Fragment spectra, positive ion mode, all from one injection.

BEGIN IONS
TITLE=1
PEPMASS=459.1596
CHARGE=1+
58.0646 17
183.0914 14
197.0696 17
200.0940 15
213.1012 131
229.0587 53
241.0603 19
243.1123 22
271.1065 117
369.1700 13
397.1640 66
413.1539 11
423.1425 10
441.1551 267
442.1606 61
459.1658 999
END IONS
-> Likely metal adduct ion. Confidence 0.56. RT = 393 s

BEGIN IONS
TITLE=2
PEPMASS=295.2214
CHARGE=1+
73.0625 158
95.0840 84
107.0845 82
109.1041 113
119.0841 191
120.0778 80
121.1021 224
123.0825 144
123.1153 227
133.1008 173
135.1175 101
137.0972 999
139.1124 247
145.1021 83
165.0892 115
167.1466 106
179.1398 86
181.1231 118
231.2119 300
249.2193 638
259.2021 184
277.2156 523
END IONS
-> Mass differences fit 2 H2O to 259.2021. Small ions: 135.1175 C10H15+, 133.1008 C10H13+, 121.1021 C9H13+. RT = 448 s

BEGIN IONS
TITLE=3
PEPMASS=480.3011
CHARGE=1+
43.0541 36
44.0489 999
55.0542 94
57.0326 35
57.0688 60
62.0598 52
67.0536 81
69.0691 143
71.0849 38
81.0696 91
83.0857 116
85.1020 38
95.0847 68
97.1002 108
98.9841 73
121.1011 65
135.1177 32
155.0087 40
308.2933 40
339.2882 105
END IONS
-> Small ions: 121.1011 C9H13+, 97.1002 C7H13+, 95.0847 C7H11+, 83.0857 C6H11+, 81.0696 C6H9+, 69.0691 C5H9+, 67.0536 C5H7+, 62.0598 C2H8NO+, 57.0688 C4H9+, 55.0542 C4H7+, 44.0489 C2H6N+. RT = 433 s

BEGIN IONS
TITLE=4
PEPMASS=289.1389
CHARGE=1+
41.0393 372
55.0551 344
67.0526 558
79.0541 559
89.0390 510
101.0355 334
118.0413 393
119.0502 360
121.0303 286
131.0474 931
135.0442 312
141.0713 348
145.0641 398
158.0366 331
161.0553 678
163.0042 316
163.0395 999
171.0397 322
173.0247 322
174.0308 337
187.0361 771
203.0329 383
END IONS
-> Small ions: 89.0390 C7H5+, 79.0541 C6H7+, 55.0551 C4H7+, 41.0393 C3H5+. RT = 448 s

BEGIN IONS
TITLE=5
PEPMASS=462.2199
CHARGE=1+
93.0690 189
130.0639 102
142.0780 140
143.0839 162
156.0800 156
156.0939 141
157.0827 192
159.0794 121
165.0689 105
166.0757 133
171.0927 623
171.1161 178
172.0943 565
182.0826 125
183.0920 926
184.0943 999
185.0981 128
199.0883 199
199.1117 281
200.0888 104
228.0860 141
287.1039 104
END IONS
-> Small ions: 171.1161 C13H15+, 156.0800 C11H10N+, 93.0690 C7H9+. RT = 403 s

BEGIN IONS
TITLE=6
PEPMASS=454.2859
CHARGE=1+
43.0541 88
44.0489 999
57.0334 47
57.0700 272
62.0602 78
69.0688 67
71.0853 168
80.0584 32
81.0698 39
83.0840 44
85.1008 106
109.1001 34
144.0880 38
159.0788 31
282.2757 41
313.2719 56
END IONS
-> Small ions: 85.1008 C6H13+, 71.0853 C5H11+, 69.0688 C5H9+, 62.0602 C2H8NO+, 57.0700 C4H9+, 44.0489 C2H6N+, 43.0541 C3H7+. RT = 422 s

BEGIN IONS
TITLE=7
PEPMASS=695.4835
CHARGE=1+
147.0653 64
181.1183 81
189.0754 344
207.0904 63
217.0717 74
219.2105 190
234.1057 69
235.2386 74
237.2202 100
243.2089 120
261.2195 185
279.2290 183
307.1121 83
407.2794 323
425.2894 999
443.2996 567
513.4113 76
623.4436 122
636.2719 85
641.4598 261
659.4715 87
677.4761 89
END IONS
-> Formula candidates: C38H67N2O9+ (score 0.61, explains 86%). Top candidate: [M+H]+ of C38H66N2O9. Assuming C38H67N2O9+: main product ions: 677.4761 C38H65N2O8+, 641.4598 C36H65O9+, 623.4436 C38H59N2O5+, 443.2996 C24H43O7+, 425.2894 C24H41O6+, 407.2794 C24H39O5+, 279.2290 C13H31N2O4+, 261.2195 C18H29O+, 243.2089 C18H27+, 237.2202 C16H29O+, 219.2105 C16H27+, 217.0717 C9H13O6+, 207.0904 C14H11N2+, 189.0754 C8H13O5+, 181.1183 C6H17N2O4+, 147.0653 C6H11O4+. RT = 383 s

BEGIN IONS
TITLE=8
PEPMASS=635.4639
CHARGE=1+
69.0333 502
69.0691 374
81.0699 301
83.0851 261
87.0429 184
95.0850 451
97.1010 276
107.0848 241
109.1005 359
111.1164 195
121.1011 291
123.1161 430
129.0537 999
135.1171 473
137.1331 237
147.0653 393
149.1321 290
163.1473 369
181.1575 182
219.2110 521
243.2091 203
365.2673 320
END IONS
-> Small ions: 163.1473 C12H19+, 149.1321 C11H17+, 137.1331 C10H17+, 135.1171 C10H15+, 123.1161 C9H15+, 121.1011 C9H13+, 111.1164 C8H15+, 109.1005 C8H13+, 107.0848 C8H11+, 97.1010 C7H13+, 95.0850 C7H11+, 87.0429 C4H7O2+, 83.0851 C6H11+, 81.0699 C6H9+, 69.0691 C5H9+. Formula candidates: C41H63O5+ (score 0.27, explains 100%). RT = 398 s

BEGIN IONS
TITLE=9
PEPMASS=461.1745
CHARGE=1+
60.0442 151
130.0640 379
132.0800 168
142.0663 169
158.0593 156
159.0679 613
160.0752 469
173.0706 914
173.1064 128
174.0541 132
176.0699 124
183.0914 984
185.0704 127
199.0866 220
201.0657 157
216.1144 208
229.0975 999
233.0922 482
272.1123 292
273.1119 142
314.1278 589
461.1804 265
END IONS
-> Small ions: 132.0800 C9H10N+, 60.0442 C2H6NO+. RT = 390 s

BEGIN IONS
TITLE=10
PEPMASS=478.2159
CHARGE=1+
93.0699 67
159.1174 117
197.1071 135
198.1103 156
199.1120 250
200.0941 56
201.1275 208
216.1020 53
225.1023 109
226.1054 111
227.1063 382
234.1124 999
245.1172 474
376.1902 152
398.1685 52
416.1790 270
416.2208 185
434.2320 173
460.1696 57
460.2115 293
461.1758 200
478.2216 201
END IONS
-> Small ions: 159.1174 C12H15+, 93.0699 C7H9+. RT = 371 s

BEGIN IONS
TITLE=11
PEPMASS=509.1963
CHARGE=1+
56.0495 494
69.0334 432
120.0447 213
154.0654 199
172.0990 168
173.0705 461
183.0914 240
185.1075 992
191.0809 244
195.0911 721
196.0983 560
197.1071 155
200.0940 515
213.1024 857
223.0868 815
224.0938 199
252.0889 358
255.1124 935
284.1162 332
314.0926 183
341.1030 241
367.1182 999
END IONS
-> Small ions: 56.0495 C3H6N+. RT = 372 s

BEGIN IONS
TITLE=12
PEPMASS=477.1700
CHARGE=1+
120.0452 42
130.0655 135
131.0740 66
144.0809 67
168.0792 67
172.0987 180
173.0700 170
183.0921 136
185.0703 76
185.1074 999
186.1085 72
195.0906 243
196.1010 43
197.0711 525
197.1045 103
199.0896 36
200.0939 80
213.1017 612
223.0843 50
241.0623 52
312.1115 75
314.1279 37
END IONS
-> Small ions: 144.0809 C10H10N+, 130.0655 C9H8N+. RT = 398 s

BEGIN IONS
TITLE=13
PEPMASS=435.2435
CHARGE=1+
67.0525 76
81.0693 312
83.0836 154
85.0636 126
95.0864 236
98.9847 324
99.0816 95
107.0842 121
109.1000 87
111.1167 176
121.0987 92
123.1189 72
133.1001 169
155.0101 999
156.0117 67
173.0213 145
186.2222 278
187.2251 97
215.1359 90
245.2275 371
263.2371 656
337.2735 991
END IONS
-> Small ions: 111.1167 C8H15+, 95.0864 C7H11+, 81.0693 C6H9+. RT = 436 s

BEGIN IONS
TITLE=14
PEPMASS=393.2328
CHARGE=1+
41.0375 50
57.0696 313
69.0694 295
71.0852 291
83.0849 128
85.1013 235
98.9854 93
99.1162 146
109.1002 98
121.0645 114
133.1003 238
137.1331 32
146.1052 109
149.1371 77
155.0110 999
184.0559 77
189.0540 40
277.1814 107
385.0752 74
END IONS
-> Small ions: 133.1003 C10H13+, 99.1162 C7H15+, 85.1013 C6H13+, 83.0849 C6H11+, 71.0852 C5H11+, 69.0694 C5H9+, 57.0696 C4H9+, 41.0375 C3H5+. RT = 444 s

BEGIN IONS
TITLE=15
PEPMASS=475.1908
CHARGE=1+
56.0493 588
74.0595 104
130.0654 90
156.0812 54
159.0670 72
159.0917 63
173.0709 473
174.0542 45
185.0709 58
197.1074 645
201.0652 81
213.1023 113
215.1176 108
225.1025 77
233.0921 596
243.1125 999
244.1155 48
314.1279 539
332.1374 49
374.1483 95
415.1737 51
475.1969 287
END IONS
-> Small ions: 156.0812 C11H10N+, 130.0654 C9H8N+, 74.0595 C3H8NO+, 56.0493 C3H6N+. RT = 416 s

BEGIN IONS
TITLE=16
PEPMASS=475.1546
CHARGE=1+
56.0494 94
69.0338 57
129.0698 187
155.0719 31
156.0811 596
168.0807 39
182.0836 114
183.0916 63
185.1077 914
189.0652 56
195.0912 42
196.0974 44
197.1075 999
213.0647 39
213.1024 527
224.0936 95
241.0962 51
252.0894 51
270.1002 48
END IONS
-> Small ions: 156.0811 C11H10N+, 129.0698 C10H9+, 69.0338 C4H5O+, 56.0494 C3H6N+. Formula candidates: C19H27N2O12+ (score 0.25, explains 97%). RT = 430 s

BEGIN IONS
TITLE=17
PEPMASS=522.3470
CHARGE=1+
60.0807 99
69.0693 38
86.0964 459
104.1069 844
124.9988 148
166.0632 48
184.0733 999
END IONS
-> Small ions: 104.1069 C5H14NO+, 86.0964 C5H12N+, 60.0807 C3H10N+. Often a marker: 104.1069 (choline); isomers are possible. RT = 435 s

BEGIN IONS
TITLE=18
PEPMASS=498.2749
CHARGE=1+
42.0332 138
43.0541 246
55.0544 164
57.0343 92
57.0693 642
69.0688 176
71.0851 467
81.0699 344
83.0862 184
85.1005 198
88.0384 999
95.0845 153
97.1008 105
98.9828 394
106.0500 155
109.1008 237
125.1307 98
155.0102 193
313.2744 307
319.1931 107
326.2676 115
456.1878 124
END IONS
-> Small ions: 109.1008 C8H13+, 106.0500 C3H8NO3+, 97.1008 C7H13+, 88.0384 C3H6NO2+, 85.1005 C6H13+, 83.0862 C6H11+, 81.0699 C6H9+, 71.0851 C5H11+, 69.0688 C5H9+, 57.0693 C4H9+, 57.0343 C3H5O+, 55.0544 C4H7+, 43.0541 C3H7+, 42.0332 C2H4N+. RT = 408 s

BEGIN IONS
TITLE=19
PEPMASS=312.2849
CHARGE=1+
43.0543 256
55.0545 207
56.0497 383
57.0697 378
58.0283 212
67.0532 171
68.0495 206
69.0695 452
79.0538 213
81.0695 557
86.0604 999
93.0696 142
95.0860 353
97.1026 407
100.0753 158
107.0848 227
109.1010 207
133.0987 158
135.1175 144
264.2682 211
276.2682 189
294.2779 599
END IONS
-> Small ions: 109.1010 C8H13+, 107.0848 C8H11+, 95.0860 C7H11+, 93.0696 C7H9+, 86.0604 C4H8NO+, 81.0695 C6H9+, 79.0538 C6H7+, 69.0695 C5H9+, 68.0495 C4H6N+, 58.0283 C2H4NO+, 57.0697 C4H9+, 56.0497 C3H6N+, 55.0545 C4H7+, 43.0543 C3H7+. RT = 406 s

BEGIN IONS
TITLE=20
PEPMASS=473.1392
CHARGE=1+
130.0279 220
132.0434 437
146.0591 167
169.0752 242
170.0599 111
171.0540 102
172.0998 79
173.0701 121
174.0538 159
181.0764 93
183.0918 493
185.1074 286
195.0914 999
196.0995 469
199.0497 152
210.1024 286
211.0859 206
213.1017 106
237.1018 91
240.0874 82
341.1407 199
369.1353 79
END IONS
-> Formula candidates: C19H25N2O12+ (score 0.33, explains 95%). RT = 425 s

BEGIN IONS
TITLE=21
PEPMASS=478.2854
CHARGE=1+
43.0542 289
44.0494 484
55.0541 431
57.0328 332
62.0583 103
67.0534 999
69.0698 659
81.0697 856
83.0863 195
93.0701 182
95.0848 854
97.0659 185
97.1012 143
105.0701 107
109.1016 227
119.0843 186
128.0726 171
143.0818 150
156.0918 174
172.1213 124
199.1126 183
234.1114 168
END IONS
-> Small ions: 109.1016 C8H13+, 105.0701 C8H9+, 97.1012 C7H13+, 95.0848 C7H11+, 93.0701 C7H9+, 83.0863 C6H11+, 81.0697 C6H9+, 69.0698 C5H9+, 67.0534 C5H7+, 57.0328 C3H5O+, 55.0541 C4H7+, 44.0494 C2H6N+, 43.0542 C3H7+. RT = 407 s

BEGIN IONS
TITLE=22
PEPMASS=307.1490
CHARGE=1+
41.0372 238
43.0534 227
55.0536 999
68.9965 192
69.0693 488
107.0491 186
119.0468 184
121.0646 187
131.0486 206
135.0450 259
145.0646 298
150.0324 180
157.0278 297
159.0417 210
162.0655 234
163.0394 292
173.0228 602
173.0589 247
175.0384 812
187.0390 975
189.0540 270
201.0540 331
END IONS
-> Small ions: 69.0693 C5H9+, 55.0536 C4H7+, 43.0534 C3H7+. RT = 437 s

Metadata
Organism: Penicillium atrosanguineum
Mass spectrometer: 6545 Q-TOF LC/MS
Preparation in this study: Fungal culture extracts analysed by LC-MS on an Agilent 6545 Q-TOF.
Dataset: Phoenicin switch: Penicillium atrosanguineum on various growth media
